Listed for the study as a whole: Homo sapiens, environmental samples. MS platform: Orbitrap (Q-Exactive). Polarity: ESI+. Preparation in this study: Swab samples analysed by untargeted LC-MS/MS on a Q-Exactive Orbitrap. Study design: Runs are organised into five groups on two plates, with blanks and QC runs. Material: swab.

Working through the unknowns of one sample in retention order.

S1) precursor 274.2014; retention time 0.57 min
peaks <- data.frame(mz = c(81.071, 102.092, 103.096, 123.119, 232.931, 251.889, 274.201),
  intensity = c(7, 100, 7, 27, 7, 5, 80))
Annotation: Tentative composition C14H28NO4+. A better scan would help confirm this.
Annotated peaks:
  274.201 C14H28NO4+ (precursor)
  102.092 C5H12NO+

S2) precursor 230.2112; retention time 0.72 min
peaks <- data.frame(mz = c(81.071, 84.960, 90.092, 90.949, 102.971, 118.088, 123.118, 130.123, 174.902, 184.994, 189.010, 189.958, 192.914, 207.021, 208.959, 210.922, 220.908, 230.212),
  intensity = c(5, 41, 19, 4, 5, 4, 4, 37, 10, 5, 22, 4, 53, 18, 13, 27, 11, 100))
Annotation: Ion C13H28NO2+, likely [M+H]+ of C13H27NO2; structure open. Some main peaks are unassigned, so the spectrum may be mixed.

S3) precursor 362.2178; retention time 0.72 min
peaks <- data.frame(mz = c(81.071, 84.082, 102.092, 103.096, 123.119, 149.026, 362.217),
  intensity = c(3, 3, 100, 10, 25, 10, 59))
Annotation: Fragments with one fitting formula: 102.092 C5H12NO+. Formula candidates: C17H32NO7+ 0.38. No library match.

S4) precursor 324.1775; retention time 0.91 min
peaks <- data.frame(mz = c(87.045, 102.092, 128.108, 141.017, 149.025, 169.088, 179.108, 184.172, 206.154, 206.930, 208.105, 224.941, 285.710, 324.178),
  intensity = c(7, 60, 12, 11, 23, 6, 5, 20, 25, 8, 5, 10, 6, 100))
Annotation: Tentative composition C15H27NNaO5+.
Annotated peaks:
  324.178 C15H27NNaO5+ (precursor)
  206.154 C13H20NO+
  179.108 C11H15O2+
  141.017 C4H6NaO4+
  102.092 C5H12NO+
Structure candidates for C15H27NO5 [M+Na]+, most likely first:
  CC1(C)CC(OC(=O)CCC(=O)O)CC(C)(C)N1CCO, p=0.51
  something else, p=0.49

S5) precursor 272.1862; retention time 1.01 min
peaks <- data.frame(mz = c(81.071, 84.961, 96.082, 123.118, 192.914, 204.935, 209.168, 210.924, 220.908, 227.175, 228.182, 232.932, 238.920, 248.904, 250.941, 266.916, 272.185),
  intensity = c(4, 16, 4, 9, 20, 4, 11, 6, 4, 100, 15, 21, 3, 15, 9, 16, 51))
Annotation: The ion is C14H26NO4+. A better scan would help confirm this. Some main peaks are unassigned, so the spectrum may be mixed.

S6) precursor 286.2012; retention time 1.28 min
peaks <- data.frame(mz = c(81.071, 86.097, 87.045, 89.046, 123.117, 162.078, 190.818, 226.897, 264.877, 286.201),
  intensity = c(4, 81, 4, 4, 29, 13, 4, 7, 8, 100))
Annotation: Tentative composition C15H28NO4+.
Annotated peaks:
  286.201 C15H28NO4+ (precursor)
  86.097 C5H12N+
  81.071 C6H9+

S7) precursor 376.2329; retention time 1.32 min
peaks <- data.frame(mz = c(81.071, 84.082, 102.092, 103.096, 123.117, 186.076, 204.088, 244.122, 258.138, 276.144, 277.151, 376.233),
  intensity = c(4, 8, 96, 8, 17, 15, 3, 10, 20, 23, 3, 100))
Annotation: Formula candidates: C18H34NO7+ 0.60. Assuming C18H34NO7+: peaks explained: 276.144 C12H22NO6+, 186.076 C8H12NO4+, 81.071 C6H9+. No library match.

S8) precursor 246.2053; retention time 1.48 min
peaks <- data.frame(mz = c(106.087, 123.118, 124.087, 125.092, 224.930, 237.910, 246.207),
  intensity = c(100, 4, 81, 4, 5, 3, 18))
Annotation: Fragments with one fitting formula: 106.087 C4H12NO2+. No confident formula. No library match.

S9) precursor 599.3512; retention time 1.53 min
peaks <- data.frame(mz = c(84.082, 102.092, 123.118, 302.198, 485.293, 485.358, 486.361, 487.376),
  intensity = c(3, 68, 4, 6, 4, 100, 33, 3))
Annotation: Fragments with one fitting formula: 102.092 C5H12NO+. Formula candidates: C34H51N2O5S+ 0.11. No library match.

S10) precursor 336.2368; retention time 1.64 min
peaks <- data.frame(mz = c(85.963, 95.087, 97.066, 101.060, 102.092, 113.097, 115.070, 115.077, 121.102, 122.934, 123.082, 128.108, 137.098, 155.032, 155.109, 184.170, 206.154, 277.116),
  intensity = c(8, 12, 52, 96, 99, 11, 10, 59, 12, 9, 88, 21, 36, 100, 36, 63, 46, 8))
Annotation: The ion is C16H34NO6+. A better scan would help confirm this. Some main peaks are unassigned, so the spectrum may be mixed.

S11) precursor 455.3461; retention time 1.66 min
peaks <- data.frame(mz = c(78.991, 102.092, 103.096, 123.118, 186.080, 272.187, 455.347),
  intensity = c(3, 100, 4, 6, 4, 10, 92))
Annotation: Fragments with one fitting formula: 102.092 C5H12NO+. Formula candidates: C25H47N2O5+ 0.12. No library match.

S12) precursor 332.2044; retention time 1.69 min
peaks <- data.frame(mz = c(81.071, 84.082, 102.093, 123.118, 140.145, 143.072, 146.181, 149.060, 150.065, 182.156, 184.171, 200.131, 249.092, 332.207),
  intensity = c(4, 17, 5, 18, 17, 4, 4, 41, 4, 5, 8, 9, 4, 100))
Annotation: Fragments with one fitting formula: 81.071 C6H9+. No confident formula. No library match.

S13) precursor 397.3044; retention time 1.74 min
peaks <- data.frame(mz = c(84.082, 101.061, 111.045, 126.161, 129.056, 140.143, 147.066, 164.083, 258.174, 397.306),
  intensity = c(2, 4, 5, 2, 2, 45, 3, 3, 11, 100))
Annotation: Ion C22H41N2O4+, likely [M+H]+ of C22H40N2O4; structure open. A better scan would help confirm this.
Annotated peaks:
  397.306 C22H41N2O4+ (precursor)
  147.066 C6H11O4+
  140.143 C9H18N+
  129.056 C6H9O3+
  111.045 C6H7O2+
  101.061 C5H9O2+
  84.082 C5H10N+
Structure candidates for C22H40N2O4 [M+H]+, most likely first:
  bis(2,2,6,6-tetramethylpiperidin-4-yl) butanedioate, CC1(C)CC(OC(=O)CCC(=O)OC2CC(C)(C)NC(C)(C)C2)CC(C)(C)N1, p=0.30
  CC(C(=O)OC1CC(C)(C)NC(C)(C)C1)C(=O)OC1CC(C)(C)NC(C)(C)C1, p=0.10
  bis(3,3,5,5-tetramethylpiperidin-4-yl) butanedioate, CC1(C)CNCC(C)(C)C1OC(=O)CCC(=O)OC1C(C)(C)CNCC1(C)C, p=0.06
  CC1(C)CC(OC(=O)C(CC(=O)O)C2CC(C)(C)NC(C)(C)C2)CC(C)(C)N1, p=0.05
  something else, p=0.49

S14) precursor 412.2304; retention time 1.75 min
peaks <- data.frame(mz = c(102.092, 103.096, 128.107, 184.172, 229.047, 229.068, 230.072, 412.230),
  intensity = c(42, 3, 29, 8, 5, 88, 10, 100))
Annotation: Ion C19H35NNaO7+, likely [M+Na]+ of C19H35NO7; structure open. Another ion of the same compound would help confirm this.
Annotated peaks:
  412.230 C19H35NNaO7+ (precursor)
  229.068 C8H14NaO6+
  128.107 C7H14NO+
  102.092 C5H12NO+

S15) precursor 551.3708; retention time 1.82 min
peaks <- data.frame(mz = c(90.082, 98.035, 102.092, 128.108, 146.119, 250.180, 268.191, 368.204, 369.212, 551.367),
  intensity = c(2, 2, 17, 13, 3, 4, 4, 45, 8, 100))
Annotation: Fragments with one fitting formula: 146.119 C7H16NO2+, 102.092 C5H12NO+. No confident formula. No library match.

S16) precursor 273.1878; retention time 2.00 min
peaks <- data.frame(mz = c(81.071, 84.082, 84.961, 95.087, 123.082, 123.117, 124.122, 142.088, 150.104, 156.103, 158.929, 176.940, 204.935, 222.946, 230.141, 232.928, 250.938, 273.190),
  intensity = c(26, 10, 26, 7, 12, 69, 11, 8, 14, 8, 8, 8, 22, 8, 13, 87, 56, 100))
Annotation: No confident formula. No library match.

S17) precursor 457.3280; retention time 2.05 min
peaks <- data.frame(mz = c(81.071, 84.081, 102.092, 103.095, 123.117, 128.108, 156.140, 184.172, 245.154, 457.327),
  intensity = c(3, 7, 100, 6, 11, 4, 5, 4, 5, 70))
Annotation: Tentative composition C24H45N2O6+.
Annotated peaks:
  457.327 C24H45N2O6+ (precursor)
  245.154 C16H21O2+
  102.092 C5H12NO+
  84.081 C5H10N+
Structure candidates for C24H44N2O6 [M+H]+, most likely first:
  bis[1-(2-hydroxyethyl)-2,2,6,6-tetramethylpiperidin-4-yl], CC1(C)CC(OC(=O)C(=O)OC2CC(C)(C)N(CCO)C(C)(C)C2)CC(C)(C)N1CCO, p=0.42
  something else, p=0.58

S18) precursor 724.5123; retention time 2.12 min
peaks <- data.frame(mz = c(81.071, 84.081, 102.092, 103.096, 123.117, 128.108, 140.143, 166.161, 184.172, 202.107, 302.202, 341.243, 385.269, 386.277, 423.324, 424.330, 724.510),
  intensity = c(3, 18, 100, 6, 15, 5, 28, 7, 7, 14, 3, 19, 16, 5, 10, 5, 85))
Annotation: Fragments with one fitting formula: 140.143 C9H18N+, 128.108 C7H14NO+, 102.092 C5H12NO+, 84.081 C5H10N+. No confident formula. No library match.

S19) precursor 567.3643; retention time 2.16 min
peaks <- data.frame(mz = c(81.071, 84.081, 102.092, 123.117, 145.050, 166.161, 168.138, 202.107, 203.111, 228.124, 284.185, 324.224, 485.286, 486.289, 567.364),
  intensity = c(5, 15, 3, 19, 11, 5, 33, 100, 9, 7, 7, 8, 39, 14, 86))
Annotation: Ion C30H51N2O8+, likely [M+H]+ of C30H50N2O8; structure open.
Annotated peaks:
  567.364 C30H51N2O8+ (precursor)
  485.286 C24H41N2O8+
  284.185 C15H26NO4+
  228.124 C11H18NO4+
  202.107 C9H16NO4+
  168.138 C10H18NO+
  145.050 C6H9O4+
  84.081 C5H10N+

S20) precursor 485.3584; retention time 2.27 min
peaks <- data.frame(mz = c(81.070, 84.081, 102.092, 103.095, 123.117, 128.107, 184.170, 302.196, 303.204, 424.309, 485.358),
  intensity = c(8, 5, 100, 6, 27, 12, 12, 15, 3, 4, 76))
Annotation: Likely CC1(C)CC(OC(=O)CCC(=O)OC2CC(C)(C)N(CCO)C(C)(C)C2)CC(C)(C)N1CCO (C26H48N2O6, [M+H]+).
Annotated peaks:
  485.358 C26H49N2O6+ (precursor)
  424.309 C24H42NO5+
  184.170 C11H22NO+ (*C1CC(C)(C)N(CCO)C(C)(C)C1)
  128.107 C7H14NO+
  102.092 C5H12NO+
  84.081 C5H10N+ tetrahydropyridinium (piperidine type)
  81.070 C6H9+
Structure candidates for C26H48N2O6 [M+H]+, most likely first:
  CC1(C)CC(OC(=O)CCC(=O)OC2CC(C)(C)N(CCO)C(C)(C)C2)CC(C)(C)N1CCO, p=0.72
  CCON1C(C)(C)CC(OC(=O)CCC(=O)OC2CC(C)(C)N(OCC)C(C)(C)C2)CC1(C)C, p=0.04
  something else, p=0.24

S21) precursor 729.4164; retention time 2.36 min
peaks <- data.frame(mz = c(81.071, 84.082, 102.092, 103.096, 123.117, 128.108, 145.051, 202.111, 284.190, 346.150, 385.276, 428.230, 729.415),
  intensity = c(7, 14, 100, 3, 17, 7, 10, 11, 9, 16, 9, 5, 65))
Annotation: Fragments with one fitting formula: 145.051 C7H5N4+, 102.092 C5H12NO+, 84.082 C5H10N+. No confident formula. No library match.

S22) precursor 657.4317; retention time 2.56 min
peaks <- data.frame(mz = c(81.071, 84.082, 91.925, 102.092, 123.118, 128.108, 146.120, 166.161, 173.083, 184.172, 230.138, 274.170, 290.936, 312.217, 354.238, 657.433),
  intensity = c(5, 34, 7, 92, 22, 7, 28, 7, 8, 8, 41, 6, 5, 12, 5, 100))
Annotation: Fragments with one fitting formula: 102.092 C5H12NO+, 84.082 C5H10N+, 81.071 C6H9+. No confident formula. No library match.

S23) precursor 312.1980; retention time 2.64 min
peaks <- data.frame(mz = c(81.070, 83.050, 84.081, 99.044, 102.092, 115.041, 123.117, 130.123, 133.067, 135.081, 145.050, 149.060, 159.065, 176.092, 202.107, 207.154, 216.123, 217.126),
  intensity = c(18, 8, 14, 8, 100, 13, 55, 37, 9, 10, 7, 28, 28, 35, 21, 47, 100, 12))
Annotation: Fragments with one fitting formula: 102.092 C5H12NO+, 99.044 C5H7O2+, 84.081 C5H10N+, 83.050 C5H7O+, 81.070 C6H9+. No confident formula. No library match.

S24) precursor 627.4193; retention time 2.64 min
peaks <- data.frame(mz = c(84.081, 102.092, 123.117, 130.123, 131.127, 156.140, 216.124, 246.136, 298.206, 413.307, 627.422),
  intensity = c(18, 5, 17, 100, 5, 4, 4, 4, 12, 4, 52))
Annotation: Tentative composition C33H59N2O9+.
Annotated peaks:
  627.422 C33H59N2O9+ (precursor)
  298.206 C19H26N2O+•
  216.124 C10H18NO4+
  130.123 C7H16NO+
  102.092 C5H12NO+
  84.081 C5H10N+

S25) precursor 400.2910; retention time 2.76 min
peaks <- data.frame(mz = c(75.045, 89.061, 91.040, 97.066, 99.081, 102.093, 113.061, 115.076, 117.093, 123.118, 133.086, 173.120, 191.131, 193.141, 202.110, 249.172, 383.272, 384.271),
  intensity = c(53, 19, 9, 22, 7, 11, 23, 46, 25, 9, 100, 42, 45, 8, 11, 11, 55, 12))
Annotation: The ion is C18H42NO8+. A better scan would help confirm this.
Annotated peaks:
  191.131 C12H17NO+•
  173.120 C12H15N+•
  133.086 C6H13O3+
  115.076 C6H11O2+
  113.061 C6H9O2+
  99.081 C6H11O+
  91.040 C3H7O3+
  89.061 C4H9O2+
  75.045 C3H7O2+
